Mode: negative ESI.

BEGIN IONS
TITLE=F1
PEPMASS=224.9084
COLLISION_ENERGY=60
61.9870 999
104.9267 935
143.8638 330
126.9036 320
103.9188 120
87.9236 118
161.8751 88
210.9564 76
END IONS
Reads as inorganic or metal-containing ion. Estimated probability 0.80. Retention time: 4.9 min.

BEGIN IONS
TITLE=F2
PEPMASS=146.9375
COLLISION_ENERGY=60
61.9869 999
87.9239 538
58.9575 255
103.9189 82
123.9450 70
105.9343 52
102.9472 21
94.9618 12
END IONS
Reads as inorganic or metal-containing ion. Estimated probability 0.80. Retention time: 5.1 min.

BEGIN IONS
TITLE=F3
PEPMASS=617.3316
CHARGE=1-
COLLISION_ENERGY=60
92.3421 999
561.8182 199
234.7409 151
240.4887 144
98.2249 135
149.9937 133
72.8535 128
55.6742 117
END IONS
Best ion formula, uncertain: C32H48F3O8-. This ion alone may not settle the call. Some main peaks are unassigned, so the spectrum may be mixed. Retention time: 5.4 min.

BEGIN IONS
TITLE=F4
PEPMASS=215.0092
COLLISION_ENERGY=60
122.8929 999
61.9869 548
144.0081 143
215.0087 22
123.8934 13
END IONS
Reads as inorganic or metal-containing ion. Estimated probability 0.80. The spectrum may be mixed. Retention time: 5.5 min.

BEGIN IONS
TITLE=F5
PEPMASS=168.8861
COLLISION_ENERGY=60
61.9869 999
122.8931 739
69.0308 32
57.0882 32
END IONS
Reads as inorganic or metal-containing ion. Estimated probability 0.65. Retention time: 5.7 min.

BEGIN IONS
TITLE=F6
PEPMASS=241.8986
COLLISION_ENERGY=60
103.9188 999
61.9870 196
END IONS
Reads as inorganic or metal-containing ion. This scan alone may not settle the call. Estimated probability 0.73. Retention time: 5.9 min.

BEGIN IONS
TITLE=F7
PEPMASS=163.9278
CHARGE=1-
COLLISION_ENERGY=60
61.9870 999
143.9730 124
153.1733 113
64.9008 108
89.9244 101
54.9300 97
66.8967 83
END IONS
Reads as inorganic or metal-containing ion. Estimated probability 0.65. Retention time: 6.3 min.

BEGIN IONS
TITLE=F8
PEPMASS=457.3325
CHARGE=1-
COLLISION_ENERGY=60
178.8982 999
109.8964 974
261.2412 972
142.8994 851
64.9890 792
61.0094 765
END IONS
Best ion formula, uncertain: C29H45O4-. Some main peaks are unassigned, so the spectrum may be mixed. Retention time: 6.4 min.

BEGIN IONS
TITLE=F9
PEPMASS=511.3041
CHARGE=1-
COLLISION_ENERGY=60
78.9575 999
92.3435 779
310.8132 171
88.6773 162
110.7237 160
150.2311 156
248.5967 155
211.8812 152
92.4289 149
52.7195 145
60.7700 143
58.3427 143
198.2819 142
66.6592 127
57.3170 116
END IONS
Best ion formula, uncertain: C24H48O9P-. Some main peaks are unassigned, so the spectrum may be mixed. Retention time: 6.5 min.

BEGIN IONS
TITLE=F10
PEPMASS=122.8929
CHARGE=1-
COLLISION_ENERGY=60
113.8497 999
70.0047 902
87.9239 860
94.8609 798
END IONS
Reads as inorganic or metal-containing ion. Estimated probability 0.65. Retention time: 6.6 min.

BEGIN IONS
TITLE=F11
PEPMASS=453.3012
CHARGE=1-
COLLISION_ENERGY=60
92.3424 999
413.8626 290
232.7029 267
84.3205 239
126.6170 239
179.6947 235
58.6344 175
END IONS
Best ion formula, uncertain: C29H41O4-. This ion alone may not settle the call. Some main peaks are unassigned, so the spectrum may be mixed. Retention time: 6.7 min.

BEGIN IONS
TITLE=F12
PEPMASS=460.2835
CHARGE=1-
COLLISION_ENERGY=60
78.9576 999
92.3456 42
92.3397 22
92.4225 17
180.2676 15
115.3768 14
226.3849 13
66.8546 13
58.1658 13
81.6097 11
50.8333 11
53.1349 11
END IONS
Best ion formula, uncertain: C23H43NO6P-. This scan alone may not settle the call. Retention time: 7.1 min.

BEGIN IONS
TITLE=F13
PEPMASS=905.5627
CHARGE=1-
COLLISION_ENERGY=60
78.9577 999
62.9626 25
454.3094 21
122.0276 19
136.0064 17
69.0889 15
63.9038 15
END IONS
Ion formula C42H87N2O14P2-; adduct and structure open. This ion alone may not settle the call. Retention time: 7.2 min.

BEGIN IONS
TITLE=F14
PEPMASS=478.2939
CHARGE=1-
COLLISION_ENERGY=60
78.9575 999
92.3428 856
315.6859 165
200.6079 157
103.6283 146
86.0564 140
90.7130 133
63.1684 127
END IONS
Best ion formula, uncertain: C23H45NO7P-. Some main peaks are unassigned, so the spectrum may be mixed. Retention time: 7.4 min.

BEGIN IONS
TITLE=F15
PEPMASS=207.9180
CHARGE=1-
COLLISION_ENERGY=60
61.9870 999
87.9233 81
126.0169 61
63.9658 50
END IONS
Reads as inorganic or metal-containing ion. Estimated probability 0.65. Retention time: 7.6 min.

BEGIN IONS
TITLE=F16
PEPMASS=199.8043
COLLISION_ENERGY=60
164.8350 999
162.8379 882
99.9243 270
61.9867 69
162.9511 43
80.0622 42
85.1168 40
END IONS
Reads as inorganic or metal-containing ion. This scan alone may not settle the call. Estimated probability 0.78. Retention time: 7.7 min.

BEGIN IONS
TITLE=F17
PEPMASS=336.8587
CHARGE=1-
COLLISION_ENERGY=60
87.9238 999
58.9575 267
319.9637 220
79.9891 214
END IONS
Reads as inorganic or metal-containing ion. Estimated probability 0.65. Retention time: 8.0 min.

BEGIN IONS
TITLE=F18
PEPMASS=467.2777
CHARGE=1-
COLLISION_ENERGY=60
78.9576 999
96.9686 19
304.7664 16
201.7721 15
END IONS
Best ion formula, uncertain: C22H44O8P-. Retention time: 8.0 min.

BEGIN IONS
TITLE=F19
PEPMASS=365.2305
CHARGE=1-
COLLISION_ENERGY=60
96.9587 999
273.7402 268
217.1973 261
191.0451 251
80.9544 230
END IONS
Best ion formula, uncertain: C19H34NaO5-. This ion alone may not settle the call. Some main peaks are unassigned, so the spectrum may be mixed. Retention time: 8.0 min.

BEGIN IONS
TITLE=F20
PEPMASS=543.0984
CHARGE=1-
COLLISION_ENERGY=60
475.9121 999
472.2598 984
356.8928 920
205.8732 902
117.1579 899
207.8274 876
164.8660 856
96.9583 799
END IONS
Reads as inorganic or metal-containing ion. Estimated probability 0.65. Retention time: 8.1 min.

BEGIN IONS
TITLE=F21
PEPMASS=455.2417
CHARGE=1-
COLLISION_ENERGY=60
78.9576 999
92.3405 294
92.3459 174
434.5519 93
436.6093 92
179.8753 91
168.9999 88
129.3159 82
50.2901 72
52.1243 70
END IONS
Best ion formula, uncertain: C20H40O9P-. Retention time: 8.1 min.

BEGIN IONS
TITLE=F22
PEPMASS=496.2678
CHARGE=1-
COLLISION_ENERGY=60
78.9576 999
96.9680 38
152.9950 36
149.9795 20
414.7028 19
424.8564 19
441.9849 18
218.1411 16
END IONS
Best ion formula, uncertain: C22H43NO9P-. Retention time: 8.1 min.

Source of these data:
Mass spectrometer: Thermo Q Exactive Orbitrap
Preparation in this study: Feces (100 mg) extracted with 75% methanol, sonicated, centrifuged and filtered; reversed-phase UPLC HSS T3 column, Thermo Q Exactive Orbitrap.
Run type: pooled QC
This injection: material: Feces; chromatography: Reversed phase; ACQUITY UPLC HSS T3 (100 x 2.1mm, 1.8um); duration: 2 weeks
Data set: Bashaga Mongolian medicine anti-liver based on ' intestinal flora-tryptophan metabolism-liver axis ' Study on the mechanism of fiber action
